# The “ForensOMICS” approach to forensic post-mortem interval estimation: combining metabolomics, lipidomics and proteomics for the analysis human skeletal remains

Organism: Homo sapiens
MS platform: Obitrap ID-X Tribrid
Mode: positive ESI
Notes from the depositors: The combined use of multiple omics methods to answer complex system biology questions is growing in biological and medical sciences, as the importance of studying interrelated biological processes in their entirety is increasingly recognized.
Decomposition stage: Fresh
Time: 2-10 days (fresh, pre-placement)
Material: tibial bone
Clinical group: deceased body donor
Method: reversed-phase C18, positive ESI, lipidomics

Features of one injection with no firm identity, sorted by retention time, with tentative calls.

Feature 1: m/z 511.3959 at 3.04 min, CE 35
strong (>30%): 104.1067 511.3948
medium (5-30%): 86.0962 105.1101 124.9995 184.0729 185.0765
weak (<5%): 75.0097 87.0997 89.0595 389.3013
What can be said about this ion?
Tentatively the lipid LPC O-18:0 (C26H56NO6P, [M+H]+). The selected precursor is its M+1 isotope peak.

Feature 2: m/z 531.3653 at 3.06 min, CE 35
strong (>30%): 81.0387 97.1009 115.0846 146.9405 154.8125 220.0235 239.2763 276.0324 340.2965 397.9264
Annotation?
Best ion formula, uncertain: C30H52NaO6+. Another ion of the same compound would help confirm this.

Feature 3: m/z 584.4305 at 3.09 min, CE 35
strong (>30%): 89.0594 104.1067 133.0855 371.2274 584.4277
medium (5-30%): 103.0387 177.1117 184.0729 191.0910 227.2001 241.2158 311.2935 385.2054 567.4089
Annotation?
Small ions: 133.0855 C6H13O3+, 104.1067 C5H14NO+, 103.0387 C4H7O3+, 89.0594 C4H9O2+.

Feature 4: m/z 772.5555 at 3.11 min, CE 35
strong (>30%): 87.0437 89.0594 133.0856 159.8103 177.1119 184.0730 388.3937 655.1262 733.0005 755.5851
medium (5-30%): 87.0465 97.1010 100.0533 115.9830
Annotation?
Small ions: 133.0856 C6H13O3+, 97.1010 C7H13+, 89.0594 C4H9O2+, 87.0437 C4H7O2+. The spectrum may be mixed.

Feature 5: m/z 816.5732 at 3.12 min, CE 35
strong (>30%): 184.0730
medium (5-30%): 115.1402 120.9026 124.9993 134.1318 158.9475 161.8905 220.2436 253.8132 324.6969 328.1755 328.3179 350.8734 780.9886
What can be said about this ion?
Probably PC 36:3;O2, C44H82NO10P, as [M+H]+. The spectrum may be mixed.

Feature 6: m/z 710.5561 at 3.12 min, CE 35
strong (>30%): 83.0857 [C6H11+] 89.0601 95.0858 [C7H11+] 109.1014 [C8H13+] 133.0864 164.9629 226.2744 227.1290 [C15H17NO+•] 277.2176 337.2746 [C24H35N+•] 444.3687 [C25H50NO5+] 613.4833 [C39H65O5+ (C2H11NO3 lost)] 629.4803
What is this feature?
Best ion formula, uncertain: C41H76NO8+.

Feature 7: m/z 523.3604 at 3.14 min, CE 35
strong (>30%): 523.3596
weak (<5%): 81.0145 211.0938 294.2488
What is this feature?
Ion formula C28H52NaO7+; adduct and structure open. This scan alone may not settle the call.

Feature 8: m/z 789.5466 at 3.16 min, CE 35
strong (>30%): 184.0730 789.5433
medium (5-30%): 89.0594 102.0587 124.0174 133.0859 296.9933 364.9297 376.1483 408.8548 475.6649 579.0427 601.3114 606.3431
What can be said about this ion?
Tentatively the lipid PS 36:2 (C42H78NO10P, [M+H]+). The selected precursor is its M+1 isotope peak.

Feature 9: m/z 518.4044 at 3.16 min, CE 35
strong (>30%): 227.1275 [C12H19O4+] 245.1381 [C12H21O5+] 313.2734 [C19H37O3+] 483.3680 [C28H51O6+ (H2O + NH3 lost)]
medium (5-30%): 81.0696 [C6H9+] 83.0853 [C6H11+] 95.0855 [C7H11+] 97.1009 [C7H13+] 125.0957 [C8H13O+] 171.1014 [C9H15O3+] 189.1118 [C9H17O4+]
weak (<5%): 71.0854 [C5H11+] 85.1009 89.0596
What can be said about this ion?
Best ion formula, uncertain: C28H56NO7+.

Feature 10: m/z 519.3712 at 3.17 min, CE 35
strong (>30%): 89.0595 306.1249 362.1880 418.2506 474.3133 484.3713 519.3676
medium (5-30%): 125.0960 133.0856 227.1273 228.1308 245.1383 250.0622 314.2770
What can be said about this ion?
Losses from the precursor: C2H7N to 474.3133. Small ions: 133.0856 C6H13O3+, 125.0960 C8H13O+, 89.0595 C4H9O2+. The spectrum may be mixed.

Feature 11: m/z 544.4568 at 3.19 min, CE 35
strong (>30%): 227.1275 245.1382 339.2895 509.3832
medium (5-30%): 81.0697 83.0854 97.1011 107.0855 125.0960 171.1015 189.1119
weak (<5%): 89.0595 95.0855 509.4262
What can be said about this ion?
Small ions: 171.1015 C9H15O3+, 125.0960 C8H13O+, 107.0855 C8H11+, 97.1011 C7H13+, 83.0854 C6H11+, 81.0697 C6H9+. The spectrum may be mixed.

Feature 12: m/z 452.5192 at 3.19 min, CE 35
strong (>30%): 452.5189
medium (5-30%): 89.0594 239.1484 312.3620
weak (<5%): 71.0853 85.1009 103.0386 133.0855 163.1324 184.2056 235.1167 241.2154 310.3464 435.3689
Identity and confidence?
Best ion formula, uncertain: C31H66N+. The spectrum may be mixed.

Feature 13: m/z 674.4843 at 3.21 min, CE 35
strong (>30%): 83.0853 [C6H11+] 213.1117 [C11H17O4+] 227.1275 [C12H19O4+] 383.2068 401.2168 [C20H33O8+] 469.3520 [C27H49O6+] 483.3683 [C28H51O6+ (C8H17NO4 lost)] 639.4467 [C36H63O9+ (H2O + NH3 lost)]
medium (5-30%): 89.0595 97.1009 [C7H13+] 125.0956 [C8H13O+] 133.0856 175.0960 [C8H15O4+] 189.1114 [C9H17O4+]
Which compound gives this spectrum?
Ion formula C36H68NO10+; adduct and structure open. Likely class: Glycerolipids.

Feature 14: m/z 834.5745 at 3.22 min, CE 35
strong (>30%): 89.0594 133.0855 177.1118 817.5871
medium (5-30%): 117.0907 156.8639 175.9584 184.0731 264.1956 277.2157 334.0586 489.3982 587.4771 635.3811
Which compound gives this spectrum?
Small ions: 133.0855 C6H13O3+, 117.0907 C6H13O2+, 89.0594 C4H9O2+. The spectrum may be mixed.

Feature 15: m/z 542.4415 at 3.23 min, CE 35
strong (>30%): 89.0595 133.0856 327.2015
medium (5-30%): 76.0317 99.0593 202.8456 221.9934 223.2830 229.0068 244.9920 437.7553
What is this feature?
Small ions: 133.0856 C6H13O3+, 89.0595 C4H9O2+.

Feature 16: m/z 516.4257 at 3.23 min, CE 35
strong (>30%): 217.1426 [C11H21O4+] 339.2891 [C21H39O3+ (C8H19NO3 lost)] 481.3878 [C29H53O5+ (H2O + NH3 lost)]
medium (5-30%): 77.9018 97.0209 102.0277 117.1030 166.9714 199.0723 347.8900
Annotation?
Best ion formula, uncertain: C29H58NO6+.

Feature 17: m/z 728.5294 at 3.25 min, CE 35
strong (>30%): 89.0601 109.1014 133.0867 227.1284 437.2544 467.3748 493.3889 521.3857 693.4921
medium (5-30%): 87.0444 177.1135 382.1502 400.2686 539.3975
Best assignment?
Losses from the precursor: H2O + NH3 to 693.4921. Small ions: 109.1014 C8H13+, 89.0601 C4H9O2+, 87.0444 C4H7O2+.

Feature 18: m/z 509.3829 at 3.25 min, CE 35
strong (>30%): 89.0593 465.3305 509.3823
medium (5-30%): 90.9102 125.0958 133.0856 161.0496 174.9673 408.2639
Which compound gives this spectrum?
Best ion formula, uncertain: C30H53O6+. The spectrum may be mixed.

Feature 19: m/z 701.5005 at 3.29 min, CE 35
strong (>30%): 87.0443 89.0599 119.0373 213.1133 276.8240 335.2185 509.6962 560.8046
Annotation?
Best ion formula, uncertain: C35H73O13+. This scan alone may not settle the call.

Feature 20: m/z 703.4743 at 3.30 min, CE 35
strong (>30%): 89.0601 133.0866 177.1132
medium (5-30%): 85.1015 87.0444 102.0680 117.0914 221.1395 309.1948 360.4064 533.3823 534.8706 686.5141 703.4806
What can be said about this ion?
Small ions: 87.0444 C4H7O2+, 85.1015 C6H13+.

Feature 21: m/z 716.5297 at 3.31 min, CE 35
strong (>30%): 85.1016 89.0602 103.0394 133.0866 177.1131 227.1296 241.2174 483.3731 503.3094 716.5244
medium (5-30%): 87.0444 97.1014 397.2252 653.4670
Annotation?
Small ions: 97.1014 C7H13+, 87.0444 C4H7O2+, 85.1016 C6H13+.

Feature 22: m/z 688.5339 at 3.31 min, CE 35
strong (>30%): 125.0958 [C8H13O+] 189.1118 [C9H17O4+] 227.1275 [C12H19O4+] 397.2225 415.2332 483.3687 [C28H51O6+] 653.4630
medium (5-30%): 89.0594 97.1009 [C7H13+] 107.0853 [C8H11+] 133.0856 171.1012 [C9H15O3+] 245.1384 [C12H21O5+] 503.3058
Which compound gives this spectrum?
Best ion formula, uncertain: C38H74NO9+. The spectrum may be mixed.

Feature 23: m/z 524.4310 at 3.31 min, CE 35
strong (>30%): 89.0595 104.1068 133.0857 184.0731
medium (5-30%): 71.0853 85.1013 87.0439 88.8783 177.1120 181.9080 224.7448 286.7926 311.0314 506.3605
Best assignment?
Small ions: 133.0857 C6H13O3+, 104.1068 C5H14NO+, 89.0595 C4H9O2+, 87.0439 C4H7O2+, 85.1013 C6H13+, 71.0853 C5H11+.

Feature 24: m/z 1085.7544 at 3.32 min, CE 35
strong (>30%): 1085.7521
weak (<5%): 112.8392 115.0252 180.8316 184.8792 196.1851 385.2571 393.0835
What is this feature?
Best ion formula, uncertain: C54H110NaO19+. Another ion of the same compound would help confirm this.

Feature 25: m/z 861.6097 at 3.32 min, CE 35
strong (>30%): 861.5971
medium (5-30%): 93.0926 121.9830 133.0854 137.8752 184.0732 [C5H15NO4P+] 227.2001 [C14H27O2+] 326.6581 449.0203 474.2592 [C23H41NO7P+] 745.4807 [C43H70O8P+ (C6H16N2 lost)] 844.6355
Annotation?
Best ion formula, uncertain: C49H86N2O8P+.

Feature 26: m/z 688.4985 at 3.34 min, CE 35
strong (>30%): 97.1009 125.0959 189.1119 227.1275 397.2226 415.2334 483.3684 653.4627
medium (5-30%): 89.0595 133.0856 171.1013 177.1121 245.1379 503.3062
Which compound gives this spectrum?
Small ions: 171.1013 C9H15O3+, 133.0856 C6H13O3+, 125.0959 C8H13O+, 97.1009 C7H13+, 89.0595 C4H9O2+.

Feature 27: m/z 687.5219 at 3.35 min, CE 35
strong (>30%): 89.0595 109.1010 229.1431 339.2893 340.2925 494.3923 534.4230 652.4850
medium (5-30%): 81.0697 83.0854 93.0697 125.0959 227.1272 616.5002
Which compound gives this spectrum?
Losses from the precursor: H2O + NH3 to 652.4850. Small ions: 125.0959 C8H13O+, 109.1010 C8H13+, 93.0697 C7H9+, 89.0595 C4H9O2+, 83.0854 C6H11+, 81.0697 C6H9+. The spectrum may be mixed.

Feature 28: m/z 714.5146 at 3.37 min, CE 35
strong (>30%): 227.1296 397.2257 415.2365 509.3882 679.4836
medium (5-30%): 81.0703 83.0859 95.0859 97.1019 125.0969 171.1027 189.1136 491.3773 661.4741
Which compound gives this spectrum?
Best ion formula, uncertain: C39H72NO10+. The spectrum may be mixed.

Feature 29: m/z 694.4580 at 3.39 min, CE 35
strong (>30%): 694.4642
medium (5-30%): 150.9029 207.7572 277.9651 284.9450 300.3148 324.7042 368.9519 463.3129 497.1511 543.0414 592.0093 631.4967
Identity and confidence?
Best ion formula, uncertain: C37H66NaO10+. The selected precursor is its M+1 isotope peak.
